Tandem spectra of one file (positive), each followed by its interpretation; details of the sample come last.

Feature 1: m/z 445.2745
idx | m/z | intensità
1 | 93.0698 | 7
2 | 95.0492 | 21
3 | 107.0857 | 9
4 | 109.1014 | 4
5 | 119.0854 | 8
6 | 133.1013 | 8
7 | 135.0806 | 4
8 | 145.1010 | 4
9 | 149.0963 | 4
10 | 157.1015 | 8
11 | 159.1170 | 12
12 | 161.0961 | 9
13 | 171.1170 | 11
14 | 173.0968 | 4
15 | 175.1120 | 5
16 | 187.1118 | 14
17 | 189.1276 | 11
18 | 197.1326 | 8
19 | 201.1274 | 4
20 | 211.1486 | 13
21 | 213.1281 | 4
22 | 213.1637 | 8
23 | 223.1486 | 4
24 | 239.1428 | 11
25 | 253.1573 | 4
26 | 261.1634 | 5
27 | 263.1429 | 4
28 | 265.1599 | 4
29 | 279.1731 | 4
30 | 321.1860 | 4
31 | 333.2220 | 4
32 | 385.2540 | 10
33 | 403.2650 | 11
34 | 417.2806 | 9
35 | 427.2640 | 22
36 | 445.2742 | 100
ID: Ion formula probably C30H37O3+. This scan alone may not settle the call. Elutes at 3.7 min.
Peaks: 93.0698 = C7H9+ | 95.0492 = C6H7O+ | 107.0857 = C8H11+ | 109.1014 = C8H13+ | 119.0854 = C9H11+ | 133.1013 = C10H13+ | 135.0806 = C9H11O+ | 145.1010 = C11H13+ | 149.0963 = C10H13O+ | 157.1015 = C12H13+ | 159.1170 = C12H15+ | 161.0961 = C11H13O+ | 171.1170 = C13H15+ | 173.0968 = C12H13O+ | 175.1120 = C12H15O+ | 187.1118 = C13H15O+ | 189.1276 = C13H17O+ | 197.1326 = C15H17+ | 201.1274 = C14H17O+ | 211.1486 = C16H19+ | 213.1281 = C15H17O+ | 213.1637 = C16H21+ | 223.1486 = C17H19+ | 239.1428 = C17H19O+ | 261.1634 = C20H21+ | 263.1429 = C19H19O+ | 265.1599 = C19H21O+ | 279.1731 = C20H23O+ | 321.1860 = C22H25O2+ | 333.2220 = C24H29O+ | 385.2540 = C28H33O+ (C2H4O2 lost) | 403.2650 = C28H35O2+ (C2H2O lost) | 417.2806 = C29H37O2+ (CO lost) | 427.2640 = C30H35O2+ (H2O lost) | 445.2742 = precursor

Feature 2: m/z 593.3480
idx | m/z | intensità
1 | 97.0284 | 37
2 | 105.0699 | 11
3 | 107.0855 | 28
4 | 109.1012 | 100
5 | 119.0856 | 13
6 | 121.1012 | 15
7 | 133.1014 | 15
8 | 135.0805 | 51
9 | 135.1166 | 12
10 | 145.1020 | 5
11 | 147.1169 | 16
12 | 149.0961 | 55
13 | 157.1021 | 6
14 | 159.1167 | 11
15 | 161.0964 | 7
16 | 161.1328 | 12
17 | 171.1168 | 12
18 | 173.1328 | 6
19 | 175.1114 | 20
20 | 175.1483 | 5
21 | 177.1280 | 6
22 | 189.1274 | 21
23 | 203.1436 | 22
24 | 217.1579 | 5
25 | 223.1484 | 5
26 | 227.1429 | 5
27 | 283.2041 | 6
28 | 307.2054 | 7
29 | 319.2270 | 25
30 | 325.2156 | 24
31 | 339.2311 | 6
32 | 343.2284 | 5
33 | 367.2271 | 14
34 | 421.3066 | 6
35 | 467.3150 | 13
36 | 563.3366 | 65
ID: Ion formula probably C36H49O7+. Another ion of the same compound would help confirm this. Elutes at 3.9 min.
Peaks: 97.0284 = C5H5O2+ | 105.0699 = C8H9+ | 107.0855 = C8H11+ | 109.1012 = C8H13+ | 119.0856 = C9H11+ | 121.1012 = C9H13+ | 133.1014 = C10H13+ | 135.0805 = C9H11O+ | 135.1166 = C10H15+ | 145.1020 = C11H13+ | 147.1169 = C11H15+ | 149.0961 = C10H13O+ | 157.1021 = C12H13+ | 159.1167 = C12H15+ | 161.0964 = C11H13O+ | 161.1328 = C12H17+ | 171.1168 = C13H15+ | 173.1328 = C13H17+ | 175.1114 = C12H15O+ | 175.1483 = C13H19+ | 177.1280 = C12H17O+ | 189.1274 = C13H17O+ | 203.1436 = C14H19O+ | 217.1579 = C15H21O+ | 223.1484 = C17H19+ | 227.1429 = C16H19O+ | 307.2054 = C22H27O+ | 319.2270 = C20H31O3+ | 325.2156 = C22H29O2+ | 339.2311 = C23H31O2+ | 343.2284 = C22H31O3+ | 367.2271 = C24H31O3+ | 467.3150 = C30H43O4+ | 563.3366 = C35H47O6+ (CH2O lost)

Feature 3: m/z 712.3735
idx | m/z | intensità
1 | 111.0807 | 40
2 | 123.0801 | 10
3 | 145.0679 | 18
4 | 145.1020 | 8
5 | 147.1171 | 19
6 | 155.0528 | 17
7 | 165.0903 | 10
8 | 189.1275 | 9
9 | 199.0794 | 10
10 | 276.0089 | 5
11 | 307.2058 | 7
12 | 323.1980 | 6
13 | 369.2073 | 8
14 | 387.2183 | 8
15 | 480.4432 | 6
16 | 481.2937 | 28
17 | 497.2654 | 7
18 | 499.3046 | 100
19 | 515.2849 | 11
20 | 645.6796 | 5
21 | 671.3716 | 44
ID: Ion formula probably C36H58NO11S+. Elutes at 3.9 min.
Peaks: 111.0807 = C7H11O+ | 123.0801 = C8H11O+ | 145.0679 = C7H13OS+ | 145.1020 = C11H13+ | 147.1171 = C11H15+ | 155.0528 = C8H11OS+ | 165.0903 = C10H13O2+ | 189.1275 = C13H17O+ | 199.0794 = C10H15O2S+ | 307.2058 = C22H27O+ | 369.2073 = C23H29O4+ | 481.2937 = C30H41O5+ | 671.3716 = C34H57NO10S+•

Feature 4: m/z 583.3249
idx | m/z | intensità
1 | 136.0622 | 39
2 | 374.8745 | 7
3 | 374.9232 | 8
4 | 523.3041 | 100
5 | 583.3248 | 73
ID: C32H48NaO8+; most likely C32H48O8 as [M+Na]+. No structure assigned. Elutes at 4.0 min.
Candidates for C32H48O8 [M+Na]+, with the chance of each: Dihydrocucurbitacin b, CC(=O)OC(C)(C)CCC(=O)C(C)(O)C1C(O)CC2(C)C3CC=C4C(CC(O)C(=O)C4(C)C)C3(C)C(=O)CC12C (0.30) | Cucurbitacin c, CC(=O)OC(C)(C)C=CC(=O)C(C)(O)C1C(O)CC2(C)C3CC=C4C(CCC(O)C4(C)C)C3(CO)C(=O)CC12C (0.20) | Cucurbitacin q1, CC(=O)OC(C)(C)C=CC(=O)C(C)(O)C1C(O)CC2(C)C3CC=C4C(CC(O)C(O)C4(C)C)C3(C)C(=O)CC12C (0.12) | CC(=O)OC1CC2(C)C3CC=C4C(CC(O)C(O)C4(C)C)C3(C)C(=O)CC2(C)C1C(C)(O)C(=O)C=CC(C)(C)O (0.05) | 23,24-dihydroisocucurbitacin B, CC(=O)OC(C)(C)CCC(=O)C(C)(O)C1C(O)CC2(C)C3CC=C4C(CC(=O)C(O)C4(C)C)C3(C)C(=O)CC12C (0.03) | none of these (0.30)
Peaks: 523.3041 = C30H44NaO6+ (C2H4O2 lost) | 583.3248 = precursor

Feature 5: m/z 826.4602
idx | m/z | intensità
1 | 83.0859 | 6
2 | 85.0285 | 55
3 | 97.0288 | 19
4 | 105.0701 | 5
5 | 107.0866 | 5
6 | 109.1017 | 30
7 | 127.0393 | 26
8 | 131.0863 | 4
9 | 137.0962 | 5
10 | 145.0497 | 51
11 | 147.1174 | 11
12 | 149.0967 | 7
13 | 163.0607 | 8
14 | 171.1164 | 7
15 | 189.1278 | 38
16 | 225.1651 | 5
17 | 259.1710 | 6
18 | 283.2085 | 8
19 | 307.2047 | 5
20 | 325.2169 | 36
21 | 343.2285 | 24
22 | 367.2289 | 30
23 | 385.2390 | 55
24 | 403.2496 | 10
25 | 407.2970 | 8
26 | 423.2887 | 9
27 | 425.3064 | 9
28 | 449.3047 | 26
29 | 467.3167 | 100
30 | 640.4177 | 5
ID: Ion formula probably C42H68NO15+. Likely class: Steroids and steroid derivatives. Elutes at 4.0 min.
Peaks: 83.0859 = C6H11+ | 85.0285 = C4H5O2+ | 97.0288 = C5H5O2+ | 105.0701 = C8H9+ | 109.1017 = C8H13+ | 127.0393 = C6H7O3+ | 131.0863 = C10H11+ | 137.0962 = C9H13O+ | 145.0497 = C6H9O4+ | 147.1174 = C11H15+ | 149.0967 = C10H13O+ | 163.0607 = C6H11O5+ | 171.1164 = C13H15+ | 189.1278 = C13H17O+ | 307.2047 = C22H27O+ | 325.2169 = C22H29O2+ | 343.2285 = C22H31O3+ | 367.2289 = C27H29N+• | 385.2390 = C24H33O4+ | 403.2496 = C24H35O5+ | 423.2887 = C28H39O3+ | 425.3064 = C28H41O3+ | 449.3047 = C30H41O3+ | 467.3167 = C30H43O4+

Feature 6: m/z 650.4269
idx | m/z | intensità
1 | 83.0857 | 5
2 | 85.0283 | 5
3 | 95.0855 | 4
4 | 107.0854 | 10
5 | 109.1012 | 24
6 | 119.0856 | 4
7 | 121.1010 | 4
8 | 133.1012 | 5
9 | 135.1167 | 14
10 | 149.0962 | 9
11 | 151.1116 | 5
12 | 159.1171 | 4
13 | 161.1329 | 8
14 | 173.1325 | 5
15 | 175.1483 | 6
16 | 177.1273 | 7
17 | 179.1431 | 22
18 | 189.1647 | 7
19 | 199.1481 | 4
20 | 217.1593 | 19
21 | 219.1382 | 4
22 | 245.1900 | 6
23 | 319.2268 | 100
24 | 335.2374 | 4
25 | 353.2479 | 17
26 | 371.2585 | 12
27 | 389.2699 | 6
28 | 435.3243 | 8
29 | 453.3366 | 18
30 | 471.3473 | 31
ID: C36H60NO9+; most likely C36H56O9 as [M+NH4]+. No structure assigned. Elutes at 4.1 min.
Candidates for C36H56O9 [M+NH4]+, with the chance of each: CC(C)=CC1CC(C)(O)C2C(CC3(C)C4CC=C5C(CCC(OC6OC(CO)C(O)C(O)C6O)C5(C)C)C4(C)C(=O)CC23C)O1 (in silico) (0.14) | none of these (0.86)
Peaks: 83.0857 = C6H11+ | 85.0283 = C4H5O2+ | 95.0855 = C7H11+ | 107.0854 = C8H11+ | 109.1012 = C8H13+ | 119.0856 = C9H11+ | 121.1010 = C9H13+ | 133.1012 = C10H13+ | 135.1167 = C10H15+ | 149.0962 = C10H13O+ | 151.1116 = C10H15O+ | 159.1171 = C12H15+ | 161.1329 = C12H17+ | 173.1325 = C13H17+ | 175.1483 = C13H19+ | 177.1273 = C12H17O+ | 179.1431 = C12H19O+ | 189.1647 = C14H21+ | 199.1481 = C15H19+ | 217.1593 = C15H21O+ | 219.1382 = C14H19O2+ | 245.1900 = C17H25O+ | 319.2268 = C20H31O3+ | 335.2374 = C24H31O+ | 353.2479 = C24H33O2+ | 371.2585 = C24H35O3+ | 389.2699 = C24H37O4+ | 453.3366 = C30H45O3+ | 471.3473 = C30H47O4+

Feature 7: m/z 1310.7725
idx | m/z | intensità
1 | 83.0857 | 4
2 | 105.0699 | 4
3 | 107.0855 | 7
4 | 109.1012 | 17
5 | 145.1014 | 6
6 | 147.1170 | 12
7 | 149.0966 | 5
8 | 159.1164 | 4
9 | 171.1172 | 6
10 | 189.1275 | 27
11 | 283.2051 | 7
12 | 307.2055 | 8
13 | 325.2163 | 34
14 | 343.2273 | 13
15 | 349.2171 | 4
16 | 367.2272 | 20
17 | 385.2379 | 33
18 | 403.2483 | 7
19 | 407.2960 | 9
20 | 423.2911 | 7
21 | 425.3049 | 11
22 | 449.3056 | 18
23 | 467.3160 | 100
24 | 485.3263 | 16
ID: C72H112NO20+; most likely C36H54O10 as [2M+NH4]+. No structure assigned. Another ion of the same compound would help confirm this. Elutes at 4.2 min.
Peaks: 83.0857 = C6H11+ | 105.0699 = C8H9+ | 107.0855 = C8H11+ | 109.1012 = C8H13+ | 145.1014 = C11H13+ | 147.1170 = C11H15+ | 149.0966 = C10H13O+ | 159.1164 = C12H15+ | 171.1172 = C13H15+ | 189.1275 = C13H17O+ | 283.2051 = C20H27O+ | 307.2055 = C22H27O+ | 325.2163 = C22H29O2+ | 343.2273 = C22H31O3+ | 349.2171 = C24H29O2+ | 367.2272 = C24H31O3+ | 385.2379 = C24H33O4+ | 403.2483 = C24H35O5+ | 407.2960 = C28H39O2+ | 423.2911 = C28H39O3+ | 425.3049 = C28H41O3+ | 449.3056 = C30H41O3+ | 467.3160 = C30H43O4+ | 485.3263 = C30H45O5+

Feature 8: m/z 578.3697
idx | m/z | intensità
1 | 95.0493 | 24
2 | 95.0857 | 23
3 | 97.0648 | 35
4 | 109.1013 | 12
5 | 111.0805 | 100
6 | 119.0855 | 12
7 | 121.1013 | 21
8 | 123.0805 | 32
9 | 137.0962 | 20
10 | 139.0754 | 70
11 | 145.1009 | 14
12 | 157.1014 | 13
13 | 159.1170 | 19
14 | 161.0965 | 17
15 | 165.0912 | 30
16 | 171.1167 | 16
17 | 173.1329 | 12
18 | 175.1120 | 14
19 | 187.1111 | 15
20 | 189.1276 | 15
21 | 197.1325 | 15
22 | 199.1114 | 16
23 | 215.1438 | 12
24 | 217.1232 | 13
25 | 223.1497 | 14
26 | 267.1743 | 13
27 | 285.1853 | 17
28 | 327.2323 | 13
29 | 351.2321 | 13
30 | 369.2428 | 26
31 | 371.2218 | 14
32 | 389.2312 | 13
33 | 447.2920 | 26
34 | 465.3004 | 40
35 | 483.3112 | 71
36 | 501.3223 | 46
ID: [M+NH4]+ of C32H48O8; probably Cucurbitacin q1, CC(=O)OC(C)(C)C=CC(=O)C(C)(O)C1C(O)CC2(C)C3CC=C4C(CC(O)C(O)C4(C)C)C3(C)C(=O)CC12C or a near isomer. Likely class: Steroids and steroid derivatives. Elutes at 4.2 min.
Candidates for C32H48O8 [M+NH4]+, with the chance of each: Cucurbitacin c, CC(=O)OC(C)(C)C=CC(=O)C(C)(O)C1C(O)CC2(C)C3CC=C4C(CCC(O)C4(C)C)C3(CO)C(=O)CC12C (0.27) | Cucurbitacin q1, CC(=O)OC(C)(C)C=CC(=O)C(C)(O)C1C(O)CC2(C)C3CC=C4C(CC(O)C(O)C4(C)C)C3(C)C(=O)CC12C (0.25) | CC(=O)OC(C)(C)C=CC(=O)C(C)(O)C1C(O)CC2(C)C3CC=C(C(C)C)C(CC(=O)CO)C3(C)C(=O)CC12C (0.03) | none of these (0.45)
Peaks: 95.0493 = C6H7O+ | 95.0857 = C7H11+ | 97.0648 = C6H9O+ | 109.1013 = C8H13+ | 111.0805 = C7H11O+ | 119.0855 = C9H11+ | 121.1013 = C9H13+ | 123.0805 = C8H11O+ | 137.0962 = C9H13O+ | 139.0754 = C8H11O2+ | 145.1009 = C11H13+ | 157.1014 = C12H13+ | 159.1170 = C12H15+ | 161.0965 = C11H13O+ | 165.0912 = C10H13O2+ | 171.1167 = C13H15+ | 173.1329 = C13H17+ | 175.1120 = C12H15O+ | 187.1111 = C13H15O+ | 189.1276 = C13H17O+ | 197.1325 = C15H17+ | 199.1114 = C14H15O+ | 215.1438 = C15H19O+ | 217.1232 = C14H17O2+ | 267.1743 = C19H23O+ | 285.1853 = C19H25O2+ | 327.2323 = C22H31O2+ | 369.2428 = C24H33O3+ | 371.2218 = C23H31O4+ | 389.2312 = C23H33O5+ | 465.3004 = C30H41O4+ | 483.3112 = C30H43O5+ (C2H9NO3 lost) | 501.3223 = C30H45O6+ (C2H7NO2 lost)

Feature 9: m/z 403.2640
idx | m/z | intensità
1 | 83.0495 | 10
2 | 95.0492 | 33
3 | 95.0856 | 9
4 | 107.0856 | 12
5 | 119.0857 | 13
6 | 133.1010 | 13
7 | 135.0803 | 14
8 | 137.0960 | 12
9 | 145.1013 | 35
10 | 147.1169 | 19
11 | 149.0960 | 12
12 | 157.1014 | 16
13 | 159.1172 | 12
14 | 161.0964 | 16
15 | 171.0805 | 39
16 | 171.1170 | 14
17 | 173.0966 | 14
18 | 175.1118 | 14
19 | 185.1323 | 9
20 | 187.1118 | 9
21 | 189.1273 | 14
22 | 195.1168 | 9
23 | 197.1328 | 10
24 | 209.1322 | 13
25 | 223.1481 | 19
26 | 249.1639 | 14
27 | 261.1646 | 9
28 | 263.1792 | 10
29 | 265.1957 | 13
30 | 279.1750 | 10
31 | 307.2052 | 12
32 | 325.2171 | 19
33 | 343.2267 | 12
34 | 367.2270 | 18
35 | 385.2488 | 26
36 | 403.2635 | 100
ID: Ion formula probably C28H35O2+. Another ion of the same compound would help confirm this. Elutes at 4.4 min.
Peaks: 83.0495 = C5H7O+ | 95.0492 = C6H7O+ | 95.0856 = C7H11+ | 107.0856 = C8H11+ | 119.0857 = C9H11+ | 133.1010 = C10H13+ | 135.0803 = C9H11O+ | 137.0960 = C9H13O+ | 145.1013 = C11H13+ | 147.1169 = C11H15+ | 149.0960 = C10H13O+ | 157.1014 = C12H13+ | 159.1172 = C12H15+ | 161.0964 = C11H13O+ | 171.0805 = C12H11O+ | 171.1170 = C13H15+ | 173.0966 = C12H13O+ | 175.1118 = C12H15O+ | 185.1323 = C14H17+ | 187.1118 = C13H15O+ | 189.1273 = C13H17O+ | 195.1168 = C15H15+ | 197.1328 = C15H17+ | 209.1322 = C16H17+ | 223.1481 = C17H19+ | 249.1639 = C19H21+ | 261.1646 = C20H21+ | 263.1792 = C20H23+ | 265.1957 = C20H25+ | 279.1750 = C20H23O+ | 307.2052 = C22H27O+ (C6H8O lost) | 325.2171 = C22H29O2+ (C6H6 lost) | 403.2635 = precursor

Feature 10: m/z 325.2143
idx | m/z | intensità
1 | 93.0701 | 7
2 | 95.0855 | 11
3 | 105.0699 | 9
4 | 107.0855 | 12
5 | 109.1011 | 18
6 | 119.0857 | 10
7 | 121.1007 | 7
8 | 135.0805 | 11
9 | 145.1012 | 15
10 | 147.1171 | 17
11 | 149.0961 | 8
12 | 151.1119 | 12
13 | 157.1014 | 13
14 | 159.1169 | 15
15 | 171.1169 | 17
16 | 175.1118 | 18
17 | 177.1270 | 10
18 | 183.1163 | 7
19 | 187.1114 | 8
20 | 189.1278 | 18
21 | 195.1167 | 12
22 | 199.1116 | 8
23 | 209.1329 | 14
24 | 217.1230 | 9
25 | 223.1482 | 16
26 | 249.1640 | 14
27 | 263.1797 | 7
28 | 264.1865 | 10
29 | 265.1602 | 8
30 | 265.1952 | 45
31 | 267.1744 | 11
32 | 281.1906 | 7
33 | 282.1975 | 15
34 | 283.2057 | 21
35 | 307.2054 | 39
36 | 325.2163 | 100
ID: Low-mass fragments fit 171.1169 C13H15+, 159.1169 C12H15+, 157.1014 C12H13+, 151.1119 C10H15O+, 149.0961 C10H13O+, 147.1171 C11H15+, 145.1012 C11H13+, 135.0805 C9H11O+, 121.1007 C9H13+, 119.0857 C9H11+, 109.1011 C8H13+, 107.0855 C8H11+, 105.0699 C8H9+, 95.0855 C7H11+, 93.0701 C7H9+. No formula scored well. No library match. Elutes at 4.4 min.

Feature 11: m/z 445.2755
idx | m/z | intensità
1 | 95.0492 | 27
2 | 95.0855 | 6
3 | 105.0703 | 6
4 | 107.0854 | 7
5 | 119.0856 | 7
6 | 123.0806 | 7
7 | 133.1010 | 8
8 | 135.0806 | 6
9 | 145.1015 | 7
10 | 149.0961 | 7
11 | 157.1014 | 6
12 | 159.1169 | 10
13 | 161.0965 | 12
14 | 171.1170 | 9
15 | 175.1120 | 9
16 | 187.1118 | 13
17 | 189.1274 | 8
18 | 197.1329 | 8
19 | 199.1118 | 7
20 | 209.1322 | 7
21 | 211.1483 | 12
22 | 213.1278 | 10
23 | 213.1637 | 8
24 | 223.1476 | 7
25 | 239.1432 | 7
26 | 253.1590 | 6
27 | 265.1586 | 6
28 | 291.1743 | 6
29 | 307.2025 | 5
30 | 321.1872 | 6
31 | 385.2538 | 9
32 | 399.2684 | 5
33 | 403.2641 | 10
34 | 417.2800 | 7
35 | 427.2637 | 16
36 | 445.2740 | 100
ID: Ion formula probably C30H37O3+. Another ion of the same compound would help confirm this. Elutes at 4.4 min.
Peaks: 95.0492 = C6H7O+ | 95.0855 = C7H11+ | 105.0703 = C8H9+ | 107.0854 = C8H11+ | 119.0856 = C9H11+ | 123.0806 = C8H11O+ | 133.1010 = C10H13+ | 135.0806 = C9H11O+ | 145.1015 = C11H13+ | 149.0961 = C10H13O+ | 157.1014 = C12H13+ | 159.1169 = C12H15+ | 161.0965 = C11H13O+ | 171.1170 = C13H15+ | 175.1120 = C12H15O+ | 187.1118 = C13H15O+ | 189.1274 = C13H17O+ | 197.1329 = C15H17+ | 199.1118 = C14H15O+ | 209.1322 = C16H17+ | 211.1483 = C16H19+ | 213.1278 = C15H17O+ | 213.1637 = C16H21+ | 223.1476 = C17H19+ | 239.1432 = C17H19O+ | 253.1590 = C18H21O+ | 265.1586 = C19H21O+ | 291.1743 = C21H23O+ | 385.2538 = C28H33O+ (C2H4O2 lost) | 399.2684 = C29H35O+ (CH2O2 lost) | 403.2641 = C28H35O2+ (C2H2O lost) | 417.2800 = C29H37O2+ (CO lost) | 427.2637 = C30H35O2+ (H2O lost) | 445.2740 = precursor

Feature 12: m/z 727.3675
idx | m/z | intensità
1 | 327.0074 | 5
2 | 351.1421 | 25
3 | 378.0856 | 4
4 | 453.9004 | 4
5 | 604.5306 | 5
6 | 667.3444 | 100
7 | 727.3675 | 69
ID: Ion formula probably C38H56NaO12+. Elutes at 4.6 min.
Candidates for C38H56O12 [M+Na]+, with the chance of each: CC(=O)OC1CC23CC24CCC(OC2OC(CO)C(O)C(O)C2O)C(C)(C)C4CC=C3C2(C)CC3(O)OC(C(=O)C4OC4(C)C)C(C)C3C12C (0.22) | CC(=O)OC1CC23CC24CCC(OC2OC(C(O)CO)C(O)C2O)C(C)(C)C4CC=C3C2(C)C1(C)CC1C(C)C(C(=O)C3OC3(C)C)OC12O (0.06) | none of these (0.72)
Peaks: 351.1421 = C16H24NaO7+ | 667.3444 = C36H52NaO10+ (C2H4O2 lost) | 727.3675 = precursor

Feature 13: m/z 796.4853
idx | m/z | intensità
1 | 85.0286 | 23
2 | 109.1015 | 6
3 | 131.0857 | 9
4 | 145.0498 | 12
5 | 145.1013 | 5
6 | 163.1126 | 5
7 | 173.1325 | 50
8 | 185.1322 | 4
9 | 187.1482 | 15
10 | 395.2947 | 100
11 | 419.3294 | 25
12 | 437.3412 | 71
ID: C42H70NO13+; most likely C42H66O13 as [M+NH4]+. No structure assigned. Elutes at 4.7 min.
Peaks: 85.0286 = C4H5O2+ | 109.1015 = C8H13+ | 131.0857 = C10H11+ | 145.0498 = C6H9O4+ | 145.1013 = C11H13+ | 163.1126 = C11H15O+ | 173.1325 = C13H17+ | 185.1322 = C14H17+ | 187.1482 = C14H19+ | 395.2947 = C27H39O2+ | 419.3294 = C30H43O+ | 437.3412 = C30H45O2+

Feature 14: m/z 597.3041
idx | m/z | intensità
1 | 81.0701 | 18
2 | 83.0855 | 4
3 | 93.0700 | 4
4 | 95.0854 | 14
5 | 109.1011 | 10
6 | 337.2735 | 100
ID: Tentatively the lipid LPI 18:2 (C27H49O12P, [M+H]+). Elutes at 4.8 min.
Peaks: 81.0701 = C6H9+ | 83.0855 = C6H11+ | 93.0700 = C7H9+ | 95.0854 = C7H11+ | 109.1011 = C8H13+ | 337.2735 = C21H37O3+

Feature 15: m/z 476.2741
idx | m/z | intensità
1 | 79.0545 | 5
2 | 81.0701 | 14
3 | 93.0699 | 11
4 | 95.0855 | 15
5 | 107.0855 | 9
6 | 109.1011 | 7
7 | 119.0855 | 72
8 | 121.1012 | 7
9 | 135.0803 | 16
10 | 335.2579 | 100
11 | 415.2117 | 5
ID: Low-mass fragments fit 135.0803 C9H11O+, 121.1012 C9H13+, 119.0855 C9H11+, 109.1011 C8H13+, 107.0855 C8H11+, 95.0855 C7H11+, 93.0699 C7H9+, 81.0701 C6H9+, 79.0545 C6H7+. No formula scored well. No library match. Elutes at 4.8 min.

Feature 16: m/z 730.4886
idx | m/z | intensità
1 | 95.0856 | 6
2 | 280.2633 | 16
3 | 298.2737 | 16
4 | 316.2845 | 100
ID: Ranked ion formulas (unconfirmed): C42H68NO9+ 0.75. The first would be C42H67NO9 as [M+H]+. Under C42H68NO9+: assigned ions: 316.2845 C18H38NO3+, 298.2737 C18H36NO2+, 280.2633 C18H34NO+, 95.0856 C7H11+. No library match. Elutes at 4.8 min.

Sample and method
Sample origin: Cucumis melo and Bacillus subtilis
Instrument: Q Exactive
Preparation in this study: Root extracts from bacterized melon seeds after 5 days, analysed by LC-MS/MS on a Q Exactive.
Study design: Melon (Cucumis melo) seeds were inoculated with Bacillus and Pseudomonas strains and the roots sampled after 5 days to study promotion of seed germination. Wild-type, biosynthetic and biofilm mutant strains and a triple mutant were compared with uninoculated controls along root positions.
Time: 5 days
Setting: root position: inicio
Strain: FZB42
Material: seed root
Dataset: Bacterized roots 3
